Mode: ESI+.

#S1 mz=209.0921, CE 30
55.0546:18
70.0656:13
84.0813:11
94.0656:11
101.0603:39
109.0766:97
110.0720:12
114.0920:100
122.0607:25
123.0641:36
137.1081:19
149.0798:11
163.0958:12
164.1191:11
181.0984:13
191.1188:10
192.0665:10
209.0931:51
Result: Ion formula probably C10H13N2O3+. Confidence 0.89.
Chance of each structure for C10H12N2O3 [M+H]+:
- Kynurenine, Nc1ccccc1C(=O)CC(N)C(=O)O (13%)
- other (87%)
Peak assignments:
- 209.0931 C10H13N2O3+ (precursor)
- 192.0665 C10H10NO3+
- 181.0984 C9H13N2O2+
- 137.1081 C8H13N2+
- 122.0607 C7H8NO+
- 109.0766 C6H9N2+
- 101.0603 C5H9O2+
- 94.0656 C6H8N+
- 84.0813 C5H10N+
- 70.0656 C4H8N+
- 55.0546 C4H7+

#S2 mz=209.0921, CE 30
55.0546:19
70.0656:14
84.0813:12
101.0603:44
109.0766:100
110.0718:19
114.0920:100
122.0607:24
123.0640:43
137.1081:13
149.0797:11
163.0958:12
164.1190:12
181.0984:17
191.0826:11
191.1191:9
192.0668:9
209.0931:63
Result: Ion formula probably C10H13N2O3+. Confidence 0.89.
Chance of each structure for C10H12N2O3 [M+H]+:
- Kynurenine, Nc1ccccc1C(=O)CC(N)C(=O)O (13%)
- other (87%)
Peak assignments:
- 209.0931 C10H13N2O3+ (precursor)
- 192.0668 C10H10NO3+
- 191.0826 C10H11N2O2+
- 181.0984 C9H13N2O2+
- 137.1081 C8H13N2+
- 122.0607 C7H8NO+
- 109.0766 C6H9N2+
- 101.0603 C5H9O2+
- 84.0813 C5H10N+
- 70.0656 C4H8N+
- 55.0546 C4H7+

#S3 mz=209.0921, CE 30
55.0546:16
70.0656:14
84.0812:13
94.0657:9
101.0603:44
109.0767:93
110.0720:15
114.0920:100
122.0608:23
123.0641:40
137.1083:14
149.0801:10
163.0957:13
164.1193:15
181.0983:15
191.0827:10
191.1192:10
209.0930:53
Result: Ion formula probably C10H13N2O3+. Confidence 0.89.
Chance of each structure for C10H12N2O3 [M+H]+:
- Kynurenine, Nc1ccccc1C(=O)CC(N)C(=O)O (13%)
- other (87%)
Peak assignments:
- 209.0930 C10H13N2O3+ (precursor)
- 191.0827 C10H11N2O2+
- 181.0983 C9H13N2O2+
- 137.1083 C8H13N2+
- 122.0608 C7H8NO+
- 109.0767 C6H9N2+
- 101.0603 C5H9O2+
- 94.0657 C6H8N+
- 84.0812 C5H10N+
- 70.0656 C4H8N+
- 55.0546 C4H7+

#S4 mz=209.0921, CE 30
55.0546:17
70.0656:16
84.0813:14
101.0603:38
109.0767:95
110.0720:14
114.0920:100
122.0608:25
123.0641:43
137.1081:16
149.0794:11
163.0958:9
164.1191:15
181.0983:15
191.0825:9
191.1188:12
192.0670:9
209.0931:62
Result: Ion formula probably C10H13N2O3+. Confidence 0.89.
Chance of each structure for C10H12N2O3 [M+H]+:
- Kynurenine, Nc1ccccc1C(=O)CC(N)C(=O)O (13%)
- other (87%)
Peak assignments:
- 209.0931 C10H13N2O3+ (precursor)
- 192.0670 C10H10NO3+
- 191.0825 C10H11N2O2+
- 181.0983 C9H13N2O2+
- 137.1081 C8H13N2+
- 122.0608 C7H8NO+
- 109.0767 C6H9N2+
- 101.0603 C5H9O2+
- 84.0813 C5H10N+
- 70.0656 C4H8N+
- 55.0546 C4H7+

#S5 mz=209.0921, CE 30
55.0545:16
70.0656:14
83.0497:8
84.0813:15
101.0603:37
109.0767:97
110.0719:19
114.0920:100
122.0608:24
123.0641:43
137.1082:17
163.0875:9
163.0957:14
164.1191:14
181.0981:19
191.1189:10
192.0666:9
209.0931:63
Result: Ion formula probably C10H13N2O3+. Confidence 0.89.
Chance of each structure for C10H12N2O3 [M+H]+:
- Kynurenine, Nc1ccccc1C(=O)CC(N)C(=O)O (13%)
- other (87%)
Peak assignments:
- 209.0931 C10H13N2O3+ (precursor)
- 192.0666 C10H10NO3+
- 181.0981 C9H13N2O2+
- 163.0875 C9H11N2O+
- 137.1082 C8H13N2+
- 122.0608 C7H8NO+
- 109.0767 C6H9N2+
- 101.0603 C5H9O2+
- 84.0813 C5H10N+
- 83.0497 C5H7O+
- 70.0656 C4H8N+
- 55.0545 C4H7+

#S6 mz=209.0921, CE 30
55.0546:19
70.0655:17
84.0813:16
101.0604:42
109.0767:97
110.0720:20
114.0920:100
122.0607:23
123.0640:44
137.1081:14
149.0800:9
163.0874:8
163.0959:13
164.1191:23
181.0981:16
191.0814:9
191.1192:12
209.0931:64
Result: Ion formula probably C10H13N2O3+. Confidence 0.89.
Chance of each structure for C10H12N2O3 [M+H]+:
- Kynurenine, Nc1ccccc1C(=O)CC(N)C(=O)O (13%)
- other (87%)
Peak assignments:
- 209.0931 C10H13N2O3+ (precursor)
- 181.0981 C9H13N2O2+
- 163.0874 C9H11N2O+
- 137.1081 C8H13N2+
- 122.0607 C7H8NO+
- 109.0767 C6H9N2+
- 101.0604 C5H9O2+
- 84.0813 C5H10N+
- 70.0655 C4H8N+
- 55.0546 C4H7+

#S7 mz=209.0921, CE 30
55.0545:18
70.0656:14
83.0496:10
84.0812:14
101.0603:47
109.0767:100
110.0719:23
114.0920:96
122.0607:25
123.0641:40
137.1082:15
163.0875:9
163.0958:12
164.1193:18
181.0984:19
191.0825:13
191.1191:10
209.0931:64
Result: Ion formula probably C10H13N2O3+. Confidence 0.89.
Chance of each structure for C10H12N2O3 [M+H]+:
- Kynurenine, Nc1ccccc1C(=O)CC(N)C(=O)O (13%)
- other (87%)
Peak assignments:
- 209.0931 C10H13N2O3+ (precursor)
- 191.0825 C10H11N2O2+
- 181.0984 C9H13N2O2+
- 163.0875 C9H11N2O+
- 137.1082 C8H13N2+
- 122.0607 C7H8NO+
- 109.0767 C6H9N2+
- 101.0603 C5H9O2+
- 84.0812 C5H10N+
- 83.0496 C5H7O+
- 70.0656 C4H8N+
- 55.0545 C4H7+

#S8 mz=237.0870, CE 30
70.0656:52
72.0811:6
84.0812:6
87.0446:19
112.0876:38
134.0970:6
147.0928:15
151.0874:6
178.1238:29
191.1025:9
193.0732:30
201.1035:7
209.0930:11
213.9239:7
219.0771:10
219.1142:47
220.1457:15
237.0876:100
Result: Neutral losses: H2O to 219.0771, CO to 209.0930, C3H2O3 to 151.0874. Small ions: 151.0874 C8H11N2O+, 147.0928 C9H11N2+, 134.0970 C9H12N+, 87.0446 C4H7O2+, 84.0812 C5H10N+, 72.0811 C4H10N+, 70.0656 C4H8N+.

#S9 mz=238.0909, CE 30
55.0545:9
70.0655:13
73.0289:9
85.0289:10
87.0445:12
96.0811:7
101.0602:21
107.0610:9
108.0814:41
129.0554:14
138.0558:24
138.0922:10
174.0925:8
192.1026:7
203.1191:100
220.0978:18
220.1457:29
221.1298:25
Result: Small ions: 138.0922 C8H12NO+, 138.0558 C7H8NO2+, 108.0814 C7H10N+, 101.0602 C5H9O2+, 96.0811 C6H10N+, 87.0445 C4H7O2+, 85.0289 C4H5O2+, 73.0289 C3H5O2+, 70.0655 C4H8N+, 55.0545 C4H7+.

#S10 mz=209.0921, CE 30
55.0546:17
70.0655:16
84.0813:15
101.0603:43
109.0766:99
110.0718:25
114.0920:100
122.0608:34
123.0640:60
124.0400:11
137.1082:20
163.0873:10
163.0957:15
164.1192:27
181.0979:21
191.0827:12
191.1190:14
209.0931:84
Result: Ion formula probably C10H13N2O3+. Confidence 0.89.
Chance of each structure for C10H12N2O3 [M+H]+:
- Kynurenine, Nc1ccccc1C(=O)CC(N)C(=O)O (13%)
- other (87%)
Peak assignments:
- 209.0931 C10H13N2O3+ (precursor)
- 191.0827 C10H11N2O2+
- 181.0979 C9H13N2O2+
- 163.0873 C9H11N2O+
- 137.1082 C8H13N2+
- 124.0400 C6H6NO2+
- 122.0608 C7H8NO+
- 109.0766 C6H9N2+
- 101.0603 C5H9O2+
- 84.0813 C5H10N+
- 70.0655 C4H8N+
- 55.0546 C4H7+

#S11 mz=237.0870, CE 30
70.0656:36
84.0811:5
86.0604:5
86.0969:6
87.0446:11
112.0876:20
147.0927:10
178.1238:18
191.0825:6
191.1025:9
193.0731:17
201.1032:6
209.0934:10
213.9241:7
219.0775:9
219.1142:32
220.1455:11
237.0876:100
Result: Neutral losses: H2O to 219.0775, CO to 209.0934, CH2O2 to 191.0825. Small ions: 147.0927 C9H11N2+, 87.0446 C4H7O2+, 86.0969 C5H12N+, 86.0604 C4H8NO+, 84.0811 C5H10N+, 70.0656 C4H8N+.

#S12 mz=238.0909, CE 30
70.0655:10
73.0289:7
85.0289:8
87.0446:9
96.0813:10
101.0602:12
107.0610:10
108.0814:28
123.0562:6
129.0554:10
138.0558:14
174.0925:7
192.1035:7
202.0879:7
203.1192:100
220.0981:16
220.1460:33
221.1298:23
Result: Small ions: 138.0558 C7H8NO2+, 108.0814 C7H10N+, 101.0602 C5H9O2+, 96.0813 C6H10N+, 87.0446 C4H7O2+, 85.0289 C4H5O2+, 73.0289 C3H5O2+, 70.0655 C4H8N+.

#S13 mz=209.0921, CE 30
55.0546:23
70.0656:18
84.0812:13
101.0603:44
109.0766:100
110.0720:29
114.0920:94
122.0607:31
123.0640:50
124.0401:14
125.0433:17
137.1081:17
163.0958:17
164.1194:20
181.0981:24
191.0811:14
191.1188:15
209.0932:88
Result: Ion formula probably C10H13N2O3+. Confidence 0.89.
Chance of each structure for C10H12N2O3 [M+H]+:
- Kynurenine, Nc1ccccc1C(=O)CC(N)C(=O)O (13%)
- other (87%)
Peak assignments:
- 209.0932 C10H13N2O3+ (precursor)
- 181.0981 C9H13N2O2+
- 137.1081 C8H13N2+
- 124.0401 C6H6NO2+
- 122.0607 C7H8NO+
- 109.0766 C6H9N2+
- 101.0603 C5H9O2+
- 84.0812 C5H10N+
- 70.0656 C4H8N+
- 55.0546 C4H7+

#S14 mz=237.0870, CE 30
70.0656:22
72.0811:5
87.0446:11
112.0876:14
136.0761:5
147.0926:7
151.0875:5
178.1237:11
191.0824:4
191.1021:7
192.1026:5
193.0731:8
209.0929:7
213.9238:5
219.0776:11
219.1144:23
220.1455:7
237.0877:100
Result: Neutral losses: H2O to 219.0776, CO to 209.0929, CH2O2 to 191.0824, C3H2O3 to 151.0875. Small ions: 151.0875 C8H11N2O+, 147.0926 C9H11N2+, 136.0761 C8H10NO+, 87.0446 C4H7O2+, 72.0811 C4H10N+, 70.0656 C4H8N+.

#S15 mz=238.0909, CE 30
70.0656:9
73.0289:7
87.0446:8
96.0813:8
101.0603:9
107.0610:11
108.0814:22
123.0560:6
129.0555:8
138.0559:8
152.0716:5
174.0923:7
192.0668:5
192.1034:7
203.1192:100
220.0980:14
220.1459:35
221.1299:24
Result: Small ions: 138.0559 C7H8NO2+, 108.0814 C7H10N+, 101.0603 C5H9O2+, 96.0813 C6H10N+, 87.0446 C4H7O2+, 73.0289 C3H5O2+, 70.0656 C4H8N+.

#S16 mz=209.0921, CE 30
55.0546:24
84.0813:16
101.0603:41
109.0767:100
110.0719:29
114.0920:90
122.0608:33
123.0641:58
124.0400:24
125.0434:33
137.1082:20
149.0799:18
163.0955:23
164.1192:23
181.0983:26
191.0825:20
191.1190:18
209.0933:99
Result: Ion formula probably C10H13N2O3+.

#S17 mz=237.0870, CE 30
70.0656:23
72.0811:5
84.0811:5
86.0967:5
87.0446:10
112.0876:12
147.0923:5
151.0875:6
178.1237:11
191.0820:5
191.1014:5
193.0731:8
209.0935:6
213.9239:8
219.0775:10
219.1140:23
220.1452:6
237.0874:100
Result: Neutral losses: H2O to 219.0775, CO to 209.0935, CH2O2 to 191.0820, C3H2O3 to 151.0875. Small ions: 151.0875 C8H11N2O+, 147.0923 C9H11N2+, 87.0446 C4H7O2+, 84.0811 C5H10N+, 72.0811 C4H10N+, 70.0656 C4H8N+.

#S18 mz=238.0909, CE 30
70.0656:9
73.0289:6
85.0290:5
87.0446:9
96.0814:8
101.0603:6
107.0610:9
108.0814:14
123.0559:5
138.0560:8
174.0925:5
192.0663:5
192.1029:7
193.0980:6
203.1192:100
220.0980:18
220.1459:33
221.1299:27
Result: Small ions: 138.0560 C7H8NO2+, 108.0814 C7H10N+, 101.0603 C5H9O2+, 96.0814 C6H10N+, 87.0446 C4H7O2+, 85.0290 C4H5O2+, 73.0289 C3H5O2+, 70.0656 C4H8N+.

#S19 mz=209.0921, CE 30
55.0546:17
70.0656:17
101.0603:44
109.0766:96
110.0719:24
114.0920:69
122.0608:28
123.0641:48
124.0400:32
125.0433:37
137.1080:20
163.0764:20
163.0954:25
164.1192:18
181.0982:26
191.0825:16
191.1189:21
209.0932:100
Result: Ion formula probably C10H13N2O3+. Confidence 0.89.
Chance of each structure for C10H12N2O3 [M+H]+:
- Kynurenine, Nc1ccccc1C(=O)CC(N)C(=O)O (13%)
- other (87%)
Peak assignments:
- 209.0932 C10H13N2O3+ (precursor)
- 191.0825 C10H11N2O2+
- 181.0982 C9H13N2O2+
- 137.1080 C8H13N2+
- 124.0400 C6H6NO2+
- 122.0608 C7H8NO+
- 109.0766 C6H9N2+
- 101.0603 C5H9O2+
- 70.0656 C4H8N+
- 55.0546 C4H7+

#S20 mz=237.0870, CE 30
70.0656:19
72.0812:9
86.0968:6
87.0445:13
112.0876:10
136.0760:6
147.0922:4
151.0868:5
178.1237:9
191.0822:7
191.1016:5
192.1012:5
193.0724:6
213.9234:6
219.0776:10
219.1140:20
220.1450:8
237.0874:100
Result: Neutral losses: H2O to 219.0776, CH2O2 to 191.0822, C3H2O3 to 151.0868. Small ions: 147.0922 C9H11N2+, 136.0760 C8H10NO+, 87.0445 C4H7O2+, 72.0812 C4H10N+, 70.0656 C4H8N+.

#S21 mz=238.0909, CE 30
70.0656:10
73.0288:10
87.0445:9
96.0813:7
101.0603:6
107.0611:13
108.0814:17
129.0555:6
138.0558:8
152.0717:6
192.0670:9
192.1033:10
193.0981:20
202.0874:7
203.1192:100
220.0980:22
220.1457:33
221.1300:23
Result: Small ions: 152.0717 C8H10NO2+, 138.0558 C7H8NO2+, 108.0814 C7H10N+, 101.0603 C5H9O2+, 96.0813 C6H10N+, 87.0445 C4H7O2+, 73.0288 C3H5O2+, 70.0656 C4H8N+.

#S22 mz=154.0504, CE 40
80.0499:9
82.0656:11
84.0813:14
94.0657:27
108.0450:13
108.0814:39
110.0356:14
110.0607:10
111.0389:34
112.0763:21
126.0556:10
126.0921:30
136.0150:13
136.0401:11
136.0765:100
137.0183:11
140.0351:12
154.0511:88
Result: Neutral losses: H2O to 136.0401, CH2O2 to 108.0450. Small ions: 140.0351 C6H6NO3+, 126.0556 C6H8NO2+, 110.0607 C6H8NO+, 110.0356 C4H4N3O+, 108.0450 C6H6NO+, 94.0657 C6H8N+, 82.0656 C5H8N+, 80.0499 C5H6N+.

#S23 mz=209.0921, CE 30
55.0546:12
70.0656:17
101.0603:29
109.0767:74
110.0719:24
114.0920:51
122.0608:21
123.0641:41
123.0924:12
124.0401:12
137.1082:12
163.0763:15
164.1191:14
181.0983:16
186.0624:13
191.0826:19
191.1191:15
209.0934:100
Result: Ion formula probably C10H13N2O3+. Confidence 0.89.
Chance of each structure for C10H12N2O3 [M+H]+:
- Kynurenine, Nc1ccccc1C(=O)CC(N)C(=O)O (13%)
- other (87%)
Peak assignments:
- 209.0934 C10H13N2O3+ (precursor)
- 191.0826 C10H11N2O2+
- 181.0983 C9H13N2O2+
- 137.1082 C8H13N2+
- 124.0401 C6H6NO2+
- 123.0924 C7H11N2+
- 122.0608 C7H8NO+
- 109.0767 C6H9N2+
- 101.0603 C5H9O2+
- 70.0656 C4H8N+
- 55.0546 C4H7+

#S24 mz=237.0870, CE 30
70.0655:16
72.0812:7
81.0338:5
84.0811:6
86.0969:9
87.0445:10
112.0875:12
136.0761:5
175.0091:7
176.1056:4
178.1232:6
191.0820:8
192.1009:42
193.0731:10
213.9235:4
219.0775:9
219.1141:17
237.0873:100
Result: Neutral losses: H2O to 219.0775, CH2O2 to 191.0820. Small ions: 136.0761 C8H10NO+, 87.0445 C4H7O2+, 86.0969 C5H12N+, 84.0811 C5H10N+, 81.0338 C5H5O+, 72.0812 C4H10N+, 70.0655 C4H8N+.

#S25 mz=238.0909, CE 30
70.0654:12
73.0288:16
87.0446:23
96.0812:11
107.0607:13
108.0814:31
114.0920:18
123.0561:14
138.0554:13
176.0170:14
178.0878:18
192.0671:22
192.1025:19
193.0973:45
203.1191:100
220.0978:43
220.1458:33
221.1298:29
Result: Small ions: 138.0554 C7H8NO2+, 114.0920 C6H12NO+, 108.0814 C7H10N+, 96.0812 C6H10N+, 87.0446 C4H7O2+, 73.0288 C3H5O2+, 70.0654 C4H8N+.

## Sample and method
Acquired on: Thermo Orbitrap Exploris 480
Sample metadata: material: feces; extract: 50% methanol, C18 solid phase extraction; clinical group: ME/CFS patient; chromatography: Reversed phase; CORTECS UPLC T3 (50 x 2.1mm, 1.6um); sample source: Fecal sample; condition: MECFS
Title: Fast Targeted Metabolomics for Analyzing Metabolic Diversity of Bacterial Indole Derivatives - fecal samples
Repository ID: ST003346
